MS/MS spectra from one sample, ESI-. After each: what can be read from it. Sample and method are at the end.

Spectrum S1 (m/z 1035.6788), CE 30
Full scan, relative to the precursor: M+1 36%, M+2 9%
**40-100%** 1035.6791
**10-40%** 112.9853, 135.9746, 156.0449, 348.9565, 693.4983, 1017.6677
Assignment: Mass differences fit H2O to 1017.6677. Ion formula C53H92N7O13-; adduct and structure open. The selected precursor is its M+1 isotope peak. RT 444 s.

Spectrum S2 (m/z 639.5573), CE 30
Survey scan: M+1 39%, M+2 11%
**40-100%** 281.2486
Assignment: Tentative composition C39H75O6-. RT 439 s.

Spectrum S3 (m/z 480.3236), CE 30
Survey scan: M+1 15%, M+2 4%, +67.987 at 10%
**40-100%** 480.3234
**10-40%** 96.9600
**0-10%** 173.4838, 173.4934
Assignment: C28H47O4S-; most likely C28H48O4S as [M-H]-. No structure assigned. Class: Steroids and steroid derivatives. The selected precursor is its M+1 isotope peak. RT 432 s.

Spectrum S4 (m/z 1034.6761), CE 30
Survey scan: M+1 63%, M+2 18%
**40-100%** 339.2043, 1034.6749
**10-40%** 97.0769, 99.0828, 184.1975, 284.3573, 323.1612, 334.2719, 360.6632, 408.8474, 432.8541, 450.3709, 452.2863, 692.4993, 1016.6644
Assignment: Mass differences fit H2O to 1016.6644. Fragments: 1016.6644 C53H90N7O12-, 450.3709 C26H48N3O3-, 97.0769 C5H9N2-. C53H92N7O13-; most likely C53H93N7O13 as [M-H]-. No structure assigned. Class: Peptidomimetics. RT 438 s.
Ranked candidates for C53H93N7O13 [M-H]-: 18% Surfactin C, CC(C)CCCCCCCCCC1CC(O)=NC(CCC(=O)O)C(O)=NC(CC(C)C)C(O)=NC(CC(C)C)C(O)=NC(C(C)C)C(O)=NC(CC(=O)O)C(O)=NC(CC(C)C)C(O)=NC(CC(C)C)C(=O)O1; 4% CCC(C)CCCCCCCCC1CC(O)=NC(CCC(=O)O)C(O)=NC(CC(C)C)C(O)=NC(CC(C)C)C(O)=NC(C(C)C)C(O)=NC(CC(=O)O)C(O)=NC(CC(C)C)C(O)=NC(CC(C)C)C(=O)O1; 4% [Ile7]-surfactin, CCC(C)C1NC(=O)C(CC(C)C)NC(=O)C(CC(=O)O)NC(=O)C(C(C)C)NC(=O)C(CC(C)C)NC(=O)C(CC(C)C)NC(=O)C(CCC(=O)O)NC(=O)CC(CCCCCCCCCC(C)C)OC1=O; 3% Anteiso-C15 Ile2,7 surfactin, CCC(C)CCCCCCCCC1CC(=O)NC(CCC(=O)O)C(=O)NC(C(C)CC)C(=O)NC(CC(C)C)C(=O)NC(C(C)C)C(=O)NC(CC(=O)O)C(=O)NC(CC(C)C)C(=O)NC(C(C)CC)C(=O)O1; 3% CCCCCCCCCCCCCCC1CC(O)=NC(CCC(=O)O)C(O)=NC(CC(C)C)C(O)=NC(CC(C)C)C(O)=NC(C)C(O)=NC(CC(=O)O)C(O)=NC(CC(C)C)C(O)=NC(CC(C)C)C(=O)O1; 68% other

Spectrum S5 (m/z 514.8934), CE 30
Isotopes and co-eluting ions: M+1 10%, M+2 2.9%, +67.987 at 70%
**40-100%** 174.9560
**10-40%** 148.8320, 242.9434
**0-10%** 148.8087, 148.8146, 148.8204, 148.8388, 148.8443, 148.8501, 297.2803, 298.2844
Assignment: Reads as inorganic or metal-containing ion. RT 428 s.

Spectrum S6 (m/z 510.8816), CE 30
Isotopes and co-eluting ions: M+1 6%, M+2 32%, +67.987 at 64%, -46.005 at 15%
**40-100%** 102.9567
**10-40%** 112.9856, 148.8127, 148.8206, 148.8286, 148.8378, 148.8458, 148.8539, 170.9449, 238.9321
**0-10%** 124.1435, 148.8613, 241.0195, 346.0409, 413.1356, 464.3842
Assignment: Reads as inorganic or metal-containing ion. RT 433 s.

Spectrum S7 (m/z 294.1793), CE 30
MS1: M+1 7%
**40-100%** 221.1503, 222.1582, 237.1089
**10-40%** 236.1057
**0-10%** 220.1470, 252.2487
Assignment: Ion formula C17H25O4-; adduct and structure open. The selected precursor is its M+1 isotope peak. RT 429 s.

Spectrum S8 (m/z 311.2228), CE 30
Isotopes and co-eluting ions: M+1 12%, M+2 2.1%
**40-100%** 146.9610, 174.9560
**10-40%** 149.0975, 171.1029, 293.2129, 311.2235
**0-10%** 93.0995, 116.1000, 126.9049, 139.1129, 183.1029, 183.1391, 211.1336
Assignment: Mass differences fit H2O to 293.2129. Tentative composition C18H31O4-. May be an in-source fragment. Much of the strong signal is not assigned to this ion. RT 432 s.

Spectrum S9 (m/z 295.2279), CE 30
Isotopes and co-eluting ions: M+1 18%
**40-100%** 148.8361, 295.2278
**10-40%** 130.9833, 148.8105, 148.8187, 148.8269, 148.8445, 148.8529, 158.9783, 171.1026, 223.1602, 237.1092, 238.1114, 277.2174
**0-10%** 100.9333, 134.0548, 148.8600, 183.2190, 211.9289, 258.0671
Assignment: Reads as inorganic or metal-containing ion. RT 429 s.

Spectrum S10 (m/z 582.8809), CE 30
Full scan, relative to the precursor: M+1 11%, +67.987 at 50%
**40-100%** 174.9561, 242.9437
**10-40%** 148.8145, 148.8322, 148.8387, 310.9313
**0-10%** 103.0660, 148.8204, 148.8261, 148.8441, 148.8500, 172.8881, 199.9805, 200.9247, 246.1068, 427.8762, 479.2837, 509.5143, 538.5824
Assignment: Reads as inorganic or metal-containing ion. RT 445 s.

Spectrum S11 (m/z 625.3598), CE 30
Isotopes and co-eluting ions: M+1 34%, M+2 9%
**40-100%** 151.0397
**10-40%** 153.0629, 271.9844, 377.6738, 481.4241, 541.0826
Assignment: Tentative composition C33H53O11-. A better scan would help confirm this. RT 436 s.

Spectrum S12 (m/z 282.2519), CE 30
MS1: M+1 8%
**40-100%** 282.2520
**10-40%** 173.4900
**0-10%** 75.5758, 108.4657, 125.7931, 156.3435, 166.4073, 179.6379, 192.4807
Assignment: Tentative composition C18H33O2-. The selected precursor is its M+1 isotope peak. RT 430 s.

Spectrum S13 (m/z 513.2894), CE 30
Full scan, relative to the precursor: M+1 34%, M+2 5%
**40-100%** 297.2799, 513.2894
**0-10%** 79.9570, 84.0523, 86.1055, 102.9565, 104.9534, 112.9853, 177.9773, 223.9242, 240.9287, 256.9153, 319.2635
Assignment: Formula candidates: C27H45O7S- (score 0.22, explains 41%). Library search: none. RT 429 s.

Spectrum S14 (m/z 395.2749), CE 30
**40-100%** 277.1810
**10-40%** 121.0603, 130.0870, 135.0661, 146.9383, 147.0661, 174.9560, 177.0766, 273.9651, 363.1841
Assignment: Formula candidates: C18H39N2O7- (score 0.28, explains 62%). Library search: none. The spectrum may be mixed. RT 433 s.

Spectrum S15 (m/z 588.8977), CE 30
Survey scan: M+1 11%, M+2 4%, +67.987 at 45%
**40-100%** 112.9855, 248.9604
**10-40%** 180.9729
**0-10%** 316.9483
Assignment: Reads as inorganic or metal-containing ion. RT 446 s.

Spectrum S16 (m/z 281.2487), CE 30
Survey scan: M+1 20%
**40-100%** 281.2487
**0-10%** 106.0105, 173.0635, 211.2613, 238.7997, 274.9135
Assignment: Tentative composition C18H33O2-. May be an in-source fragment. RT 437 s.

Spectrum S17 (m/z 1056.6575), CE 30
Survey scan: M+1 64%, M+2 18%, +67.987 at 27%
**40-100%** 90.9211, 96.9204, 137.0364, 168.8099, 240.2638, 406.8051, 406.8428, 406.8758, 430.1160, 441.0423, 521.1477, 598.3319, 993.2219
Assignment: Tentative composition C53H91N7NaO13-. This ion alone may not settle the call. Much of the strong signal is not assigned to this ion. RT 449 s.

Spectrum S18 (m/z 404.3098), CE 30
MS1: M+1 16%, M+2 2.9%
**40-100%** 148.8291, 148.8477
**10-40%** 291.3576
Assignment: Tentative composition C22H43O6-. The selected precursor is its M+1 isotope peak. RT 442 s.

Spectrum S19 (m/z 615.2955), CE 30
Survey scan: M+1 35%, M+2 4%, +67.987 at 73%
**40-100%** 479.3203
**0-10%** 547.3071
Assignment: Formula: undetermined. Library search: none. RT 435 s.

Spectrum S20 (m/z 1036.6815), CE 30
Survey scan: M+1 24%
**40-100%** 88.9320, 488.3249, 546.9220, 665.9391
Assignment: Tentative composition C53H92N7O13-. The selected precursor is its M+2 isotope peak. RT 445 s.

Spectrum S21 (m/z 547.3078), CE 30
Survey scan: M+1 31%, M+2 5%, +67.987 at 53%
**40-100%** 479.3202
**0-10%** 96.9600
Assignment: C29H48NaO6S-; most likely C28H48O4S as [M-H+HCOONa]-. No structure assigned. Class: Steroids and steroid derivatives. This ion alone may not settle the call. RT 434 s.

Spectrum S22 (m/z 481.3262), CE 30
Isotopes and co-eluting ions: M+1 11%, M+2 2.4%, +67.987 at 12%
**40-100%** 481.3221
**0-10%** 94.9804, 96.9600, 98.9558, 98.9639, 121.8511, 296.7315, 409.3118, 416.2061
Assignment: Tentative composition C28H47O4S-. The selected precursor is its M+2 isotope peak. RT 436 s.

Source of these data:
Source: Helicoverpa armigera
Acquired on: Thermo Fusion Tribrid Orbitrap
Method: negative mode
Material: whole larvae
Time: mid response (12-24 h)
Medium: artificial diet
Treatment: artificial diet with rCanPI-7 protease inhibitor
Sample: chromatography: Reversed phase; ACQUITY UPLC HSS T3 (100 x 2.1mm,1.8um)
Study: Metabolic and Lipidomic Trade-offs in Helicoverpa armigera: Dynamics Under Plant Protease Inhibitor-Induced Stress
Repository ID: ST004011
